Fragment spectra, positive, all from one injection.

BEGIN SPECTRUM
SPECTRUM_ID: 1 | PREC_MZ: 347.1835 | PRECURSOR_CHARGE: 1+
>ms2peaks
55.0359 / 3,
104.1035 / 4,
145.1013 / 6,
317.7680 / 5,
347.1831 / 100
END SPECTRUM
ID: Ion formula C18H28NaO5+; adduct and structure open. Another ion of the same compound would help confirm this. tR 4.0 min.

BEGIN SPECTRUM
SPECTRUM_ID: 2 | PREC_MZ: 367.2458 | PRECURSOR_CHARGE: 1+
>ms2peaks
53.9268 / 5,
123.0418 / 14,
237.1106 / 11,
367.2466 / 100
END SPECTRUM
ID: Best ion formula, uncertain: C19H36NaO5+. tR 4.4 min.
Possible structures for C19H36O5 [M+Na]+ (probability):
- CCCCOCC1OC=C(CO)C(OCCCC)C1OCCCC, p=8%
- bempedoic acid, CC(C)(CCCCCC(O)CCCCCC(C)(C)C(=O)O)C(=O)O, p=4%
- not listed, p=88%
Peak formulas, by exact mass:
- 123.0418 C5H8NaO2+
- 237.1106 C11H18NaO4+
- 367.2466 precursor

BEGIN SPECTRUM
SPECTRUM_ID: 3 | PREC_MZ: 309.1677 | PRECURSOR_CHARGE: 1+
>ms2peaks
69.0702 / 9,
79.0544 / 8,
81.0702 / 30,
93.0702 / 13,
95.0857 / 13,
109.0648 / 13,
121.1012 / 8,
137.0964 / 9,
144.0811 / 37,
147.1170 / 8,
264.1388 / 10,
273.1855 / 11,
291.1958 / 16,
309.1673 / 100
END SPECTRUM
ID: Best ion formula, uncertain: C15H26NaO5+. This spectrum alone may not be enough to confirm it. tR 4.7 min.
Peak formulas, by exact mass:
- 69.0702 C5H9+
- 79.0544 C6H7+
- 81.0702 C6H9+
- 93.0702 C7H9+
- 95.0857 C7H11+
- 109.0648 C7H9O+
- 121.1012 C9H13+
- 137.0964 C9H13O+
- 147.1170 C11H15+
- 309.1673 precursor

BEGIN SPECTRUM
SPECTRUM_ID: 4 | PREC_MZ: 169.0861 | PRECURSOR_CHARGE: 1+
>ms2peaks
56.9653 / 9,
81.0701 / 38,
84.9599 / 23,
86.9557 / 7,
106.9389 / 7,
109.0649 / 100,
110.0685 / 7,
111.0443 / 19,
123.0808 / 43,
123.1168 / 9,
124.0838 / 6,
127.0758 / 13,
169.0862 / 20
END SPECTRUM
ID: Likely formula C9H12O3 ([M+H]+, ion C9H13O3+). tR 6.0 min.
Possible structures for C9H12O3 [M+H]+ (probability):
- 3-methyl-2-(3-oxobutyl)-2H-furan-5-one, CC(=O)CCC1OC(=O)C=C1C, p=18%
- 3,5-dimethyl-5-(2-oxopropyl)furan-2-one, CC(=O)CC1(C)C=C(C)C(=O)O1, p=14%
- CC(=O)CCC1=C(C)COC1=O (in silico), p=7%
- CC(=O)CC1OC(=O)C(C)=C1C (in silico), p=3%
- not listed, p=58%
Peak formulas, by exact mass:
- 81.0701 C6H9+
- 109.0649 C7H9O+
- 111.0443 C6H7O2+
- 123.0808 C8H11O+
- 127.0758 C7H11O2+
- 169.0862 precursor

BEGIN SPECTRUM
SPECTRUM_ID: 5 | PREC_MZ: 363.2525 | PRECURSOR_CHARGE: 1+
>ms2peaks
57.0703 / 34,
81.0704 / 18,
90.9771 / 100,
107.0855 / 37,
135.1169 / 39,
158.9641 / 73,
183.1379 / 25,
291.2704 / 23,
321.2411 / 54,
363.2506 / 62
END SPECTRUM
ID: Ion formula C22H35O4+; adduct and structure open. This scan alone may not settle the call. tR 7.0 min.

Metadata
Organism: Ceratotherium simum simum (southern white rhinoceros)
Mass spectrometer: Q Exactive
Study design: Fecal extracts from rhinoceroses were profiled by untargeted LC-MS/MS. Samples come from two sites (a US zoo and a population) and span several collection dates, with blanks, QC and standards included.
Latitude and longitude as deposited: 32.88 N, 117.23 W
Sex: female
Setting: zoo
Extract: methanol-water (1:1)
Material: feces
Method: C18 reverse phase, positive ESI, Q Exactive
Health: healthy
Study: SD Zoo - Rhino fecal samples 2019
Accession: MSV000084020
